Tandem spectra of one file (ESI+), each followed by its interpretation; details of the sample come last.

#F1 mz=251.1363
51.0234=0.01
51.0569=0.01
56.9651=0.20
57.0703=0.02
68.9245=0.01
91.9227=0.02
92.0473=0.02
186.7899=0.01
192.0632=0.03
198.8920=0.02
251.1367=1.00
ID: The ion is C11H20N2NaO3+. Another ion of the same compound would help confirm this. tR 1.7 min.

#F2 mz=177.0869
50.0155=0.05
51.0233=0.04 = C4H3+
53.0025=0.06 = C3HO+
55.9347=0.04
56.0498=0.70 = C3H6N+
56.9650=1.00
57.0702=0.29 = C4H9+
73.9913=0.04
74.9754=0.03
88.0219=0.03
91.0542=0.09
97.0075=0.10
102.0551=0.47 = C4H8NO2+
172.9527=0.18
ID: Tentative composition C6H13N2O4+. Estimated probability 0.72. tR 1.7 min.

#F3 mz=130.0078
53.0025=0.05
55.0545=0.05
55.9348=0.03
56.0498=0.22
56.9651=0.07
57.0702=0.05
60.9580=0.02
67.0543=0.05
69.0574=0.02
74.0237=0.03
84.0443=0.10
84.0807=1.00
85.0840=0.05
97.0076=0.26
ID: Unassigned. tR 1.6 min.

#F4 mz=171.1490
54.9823=0.03
55.0546=0.49 = C4H7+
55.9349=0.04
56.9651=1.00
68.0496=0.04 = C4H6N+
69.0701=0.07 = C5H9+
72.0444=0.51 = C3H6NO+
89.0711=0.24 = C3H9N2O+
95.0492=0.06
119.0016=0.05
155.0457=0.05
171.1496=0.24 = C9H19N2O+ (precursor)
ID: Likely formula C9H18N2O ([M+H]+, ion C9H19N2O+). Estimated probability 0.72. tR 1.5 min.
Candidates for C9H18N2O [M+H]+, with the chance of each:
22% 3-Cyclohexyl-1,1-dimethylurea, CN(C)C(=O)NC1CCCCC1
78% other

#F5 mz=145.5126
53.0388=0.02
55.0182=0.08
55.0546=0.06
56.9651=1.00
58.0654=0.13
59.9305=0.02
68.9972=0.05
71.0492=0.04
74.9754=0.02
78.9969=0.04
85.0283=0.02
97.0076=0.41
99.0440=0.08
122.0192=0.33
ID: Not annotated. tR 1.7 min.

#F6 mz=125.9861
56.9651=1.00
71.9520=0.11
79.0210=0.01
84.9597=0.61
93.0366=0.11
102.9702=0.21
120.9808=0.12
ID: Reads as inorganic or metal-containing ion. Estimated probability 0.80. tR 1.7 min.

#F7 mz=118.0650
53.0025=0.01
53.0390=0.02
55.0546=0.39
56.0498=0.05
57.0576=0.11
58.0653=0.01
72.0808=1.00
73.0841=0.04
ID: The ion is C8H8N+. Some main peaks are unassigned, so the spectrum may be mixed. tR 1.5 min.

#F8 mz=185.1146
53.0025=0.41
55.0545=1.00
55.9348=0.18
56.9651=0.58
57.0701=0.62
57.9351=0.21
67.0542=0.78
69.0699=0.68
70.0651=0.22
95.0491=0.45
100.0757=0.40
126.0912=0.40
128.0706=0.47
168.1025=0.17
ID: Fragments with one fitting formula: 128.0706 C6H10NO2+, 57.0701 C4H9+. tR 1.6 min.

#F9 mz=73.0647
53.0025=0.01
53.0390=0.02
55.0545=1.00 = C4H7+
56.0498=0.20
56.0579=0.07
57.0576=0.27
61.8466=0.01
ID: Likely formula C4H8O ([M+H]+, ion C4H9O+). Estimated probability 0.97. tR 1.6 min.
Candidates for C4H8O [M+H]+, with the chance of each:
34% 2-methylpropanal, CC(C)C=O
11% Butanone, CCC(C)=O
55% other

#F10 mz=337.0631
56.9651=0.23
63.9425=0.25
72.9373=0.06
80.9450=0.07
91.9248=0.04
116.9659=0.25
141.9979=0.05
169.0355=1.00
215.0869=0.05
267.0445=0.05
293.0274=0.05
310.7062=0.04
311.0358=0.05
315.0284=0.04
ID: Reads as inorganic or metal-containing ion. Estimated probability 0.80. tR 1.7 min.

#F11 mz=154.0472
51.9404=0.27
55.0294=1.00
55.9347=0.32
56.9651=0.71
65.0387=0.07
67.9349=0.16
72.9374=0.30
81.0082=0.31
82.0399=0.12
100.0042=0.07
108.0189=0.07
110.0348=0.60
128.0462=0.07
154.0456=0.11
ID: Reads as inorganic or metal-containing ion. A better scan would help confirm this. Estimated probability 0.78. tR 1.7 min.

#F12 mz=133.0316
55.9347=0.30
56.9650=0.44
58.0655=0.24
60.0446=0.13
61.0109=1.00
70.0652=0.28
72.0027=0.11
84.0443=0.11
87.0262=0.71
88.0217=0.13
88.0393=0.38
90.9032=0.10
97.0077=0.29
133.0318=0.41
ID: Losses from the precursor: CH2O2 to 87.0262. Fragments with one fitting formula: 60.0446 C2H6NO+. tR 1.5 min.

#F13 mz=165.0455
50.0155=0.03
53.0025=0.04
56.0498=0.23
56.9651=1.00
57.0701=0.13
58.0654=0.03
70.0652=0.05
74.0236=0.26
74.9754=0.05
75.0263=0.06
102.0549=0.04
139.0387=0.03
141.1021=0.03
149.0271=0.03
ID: Fragments with one fitting formula: 74.0236 C2H4NO2+. tR 1.5 min.

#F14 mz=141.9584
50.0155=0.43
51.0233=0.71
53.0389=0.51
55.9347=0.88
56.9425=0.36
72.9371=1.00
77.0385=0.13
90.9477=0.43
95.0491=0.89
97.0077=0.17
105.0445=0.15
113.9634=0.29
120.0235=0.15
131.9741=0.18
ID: Reads as iron adduct ion (FeC3H4NO2+). Estimated probability 0.97. tR 1.6 min.

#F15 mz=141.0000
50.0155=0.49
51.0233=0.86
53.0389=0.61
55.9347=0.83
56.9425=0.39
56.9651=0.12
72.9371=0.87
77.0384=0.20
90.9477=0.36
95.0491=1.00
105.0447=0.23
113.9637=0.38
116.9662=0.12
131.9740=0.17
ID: The ion is C6H5O2S+. Some main peaks are unassigned, so the spectrum may be mixed. tR 1.7 min.

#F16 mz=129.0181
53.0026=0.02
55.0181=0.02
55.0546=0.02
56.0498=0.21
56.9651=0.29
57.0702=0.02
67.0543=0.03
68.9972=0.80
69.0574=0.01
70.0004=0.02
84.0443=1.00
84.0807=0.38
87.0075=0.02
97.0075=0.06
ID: Losses from the precursor: C2H4O2 to 68.9972. tR 1.7 min.

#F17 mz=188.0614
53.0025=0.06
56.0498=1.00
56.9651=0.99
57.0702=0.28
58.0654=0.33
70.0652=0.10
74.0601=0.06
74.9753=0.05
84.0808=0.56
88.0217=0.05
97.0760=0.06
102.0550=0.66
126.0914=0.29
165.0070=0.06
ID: Fragments with one fitting formula: 126.0914 C7H12NO+, 97.0760 C5H9N2+. tR 1.6 min.

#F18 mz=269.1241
54.0342=0.06 = C3H4N+
55.0184=0.06 = C3H3O+
56.0496=0.10 = C3H6N+
56.9651=0.12
56.9990=0.06
72.0444=0.09 = C3H6NO+
81.0447=0.07 = C4H5N2+ from *Cc1cnc[nH]1
110.0712=1.00 = C5H8N3+ histidine immonium
114.0547=0.07 = C5H8NO2+ from *C(=O)CCNC(C)=O
156.0767=0.40 = C6H10N3O2+ from *NC(Cc1cnc[nH]1)C(=O)O
269.1243=0.34 = C11H17N4O4+ (precursor)
ID: [M+H]+ of C11H16N4O4, probably N-Acetyl-L-carnosine, CC(=O)NCCC(=O)NC(Cc1cnc[nH]1)C(=O)O. Estimated probability 0.89. tR 1.6 min.
Candidates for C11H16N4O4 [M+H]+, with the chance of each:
89% N-Acetyl-L-carnosine, CC(=O)NCCC(=O)NC(Cc1cnc[nH]1)C(=O)O
11% other

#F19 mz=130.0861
53.0025=0.03
55.0545=0.01
56.0497=0.28 = C3H6N+
56.9651=0.05
84.0443=1.00 = C4H6NO+
84.0807=0.22 = C5H10N+
85.0475=0.03
85.0840=0.01
97.0074=0.03
130.0862=0.04 = C6H12NO2+ (precursor)
ID: [M+H]+ of C6H11NO2; best candidate, uncertain: Pipecolic acid, O=C(O)C1CCCCN1. Estimated probability 0.67. tR 1.5 min.
Candidates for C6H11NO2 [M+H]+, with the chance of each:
67% Pipecolic acid, O=C(O)C1CCCCN1
33% other

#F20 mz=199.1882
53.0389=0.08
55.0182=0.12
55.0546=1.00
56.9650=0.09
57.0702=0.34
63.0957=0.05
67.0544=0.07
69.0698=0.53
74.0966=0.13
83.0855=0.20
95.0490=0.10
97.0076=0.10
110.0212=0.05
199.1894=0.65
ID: Fragments with one fitting formula: 74.0966 C4H12N+. tR 1.6 min.

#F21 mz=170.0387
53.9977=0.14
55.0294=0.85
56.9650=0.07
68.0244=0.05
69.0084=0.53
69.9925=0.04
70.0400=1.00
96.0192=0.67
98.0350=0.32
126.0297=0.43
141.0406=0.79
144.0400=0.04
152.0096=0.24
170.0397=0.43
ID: [M+H]+ of C5H4N4O3, probably Uric acid, O=c1[nH]c(=O)c2[nH]c(O)nc2[nH]1. Class: Imidazopyrimidines. The selected precursor is its M+1 isotope peak. Estimated probability 0.81. tR 1.6 min.

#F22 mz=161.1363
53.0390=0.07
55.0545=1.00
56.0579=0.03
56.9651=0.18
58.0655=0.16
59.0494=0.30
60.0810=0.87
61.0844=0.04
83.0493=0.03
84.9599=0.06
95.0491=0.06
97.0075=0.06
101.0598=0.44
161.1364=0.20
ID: The ion is C8H18NO2+. The selected precursor is its M+1 isotope peak. Estimated probability 0.95. tR 1.6 min.

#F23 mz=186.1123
53.0025=0.07 = C3HO+
55.0546=0.07 = C4H7+
55.9347=0.17
56.0497=0.17 = C3H6N+
56.9650=0.94
57.0701=0.08 = C4H9+
67.0544=0.43 = C5H7+
70.0652=0.27 = C4H8N+
72.9371=0.13
95.0489=0.12 = C6H7O+
100.0754=0.08 = C5H10NO+
126.0912=0.27 = C7H12NO+
128.0703=0.24 = C6H10NO2+
186.1124=1.00 = C9H16NO3+ (precursor)
ID: Likely formula C9H15NO3 ([M+H]+, ion C9H16NO3+). A better scan would help confirm this. Estimated probability 0.74. tR 1.6 min.

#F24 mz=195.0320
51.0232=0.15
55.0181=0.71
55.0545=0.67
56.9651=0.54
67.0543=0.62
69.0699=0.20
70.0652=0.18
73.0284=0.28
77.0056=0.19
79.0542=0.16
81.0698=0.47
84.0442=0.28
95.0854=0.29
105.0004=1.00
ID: Fragments with one fitting formula: 79.0542 C6H7+, 73.0284 C3H5O2+, 69.0699 C5H9+, 67.0543 C5H7+, 55.0545 C4H7+, 55.0181 C3H3O+, 51.0232 C4H3+. tR 1.7 min.

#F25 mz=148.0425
53.0026=0.09 = C3HO+
56.0498=0.22 = C3H6N+
56.9651=0.95
65.0387=0.09 = C5H5+
74.0059=1.00 = C2H4NS+
74.0236=0.90 = C2H4NO2+
84.0444=0.81 = C4H6NO+
84.0807=0.24 = C5H10N+
91.0542=0.20
97.0076=0.20
120.0114=0.42 = C3H6NO2S+
130.0499=0.24
130.0860=0.10
148.0427=0.64 = C5H10NO2S+ (precursor)
ID: Tentative composition C5H10NO2S+. Class: Carboxylic acids and derivatives. Estimated probability 0.90. tR 1.5 min.

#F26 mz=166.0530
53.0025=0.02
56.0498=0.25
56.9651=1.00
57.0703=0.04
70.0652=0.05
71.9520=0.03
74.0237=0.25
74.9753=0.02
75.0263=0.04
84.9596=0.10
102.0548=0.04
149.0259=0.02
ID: The ion is C5H12NO3S+. Some main peaks are unassigned, so the spectrum may be mixed. tR 1.5 min.

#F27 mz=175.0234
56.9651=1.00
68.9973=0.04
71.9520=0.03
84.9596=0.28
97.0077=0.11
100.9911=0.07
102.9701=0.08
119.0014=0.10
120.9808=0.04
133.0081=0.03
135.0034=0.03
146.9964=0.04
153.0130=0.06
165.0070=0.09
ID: Tentative composition C6H7O6+. The call may need more than this one scan. Some main peaks are unassigned, so the spectrum may be mixed. tR 1.7 min.

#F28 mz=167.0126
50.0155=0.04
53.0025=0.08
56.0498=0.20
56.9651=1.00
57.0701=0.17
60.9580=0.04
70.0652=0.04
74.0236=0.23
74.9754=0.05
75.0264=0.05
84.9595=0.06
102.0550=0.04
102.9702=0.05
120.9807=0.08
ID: Reads as calcium adduct ion (CaC5H7N2O2+). Estimated probability 0.58. tR 1.6 min.

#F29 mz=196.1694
55.0181=0.03 = C3H3O+
55.0545=0.25 = C4H7+
56.0497=0.03 = C3H6N+
56.9651=0.18
67.0544=0.15 = C5H7+
69.0699=0.09 = C5H9+
70.0651=0.03 = C4H8N+
79.0542=0.03 = C6H7+
81.0699=0.09 = C6H9+
84.0443=0.08 = C4H6NO+
91.0542=0.03 = C7H7+
95.0855=0.12 = C7H11+
169.0357=0.11
196.1695=1.00 = C12H22NO+ (precursor)
ID: Likely formula C12H21NO ([M+H]+, ion C12H22NO+). Estimated probability 0.81. tR 1.6 min.

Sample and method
Organism: Homo sapiens
Acquired on: Q Exactive
Material: plasma
Clinical group: first episode psychosis
Data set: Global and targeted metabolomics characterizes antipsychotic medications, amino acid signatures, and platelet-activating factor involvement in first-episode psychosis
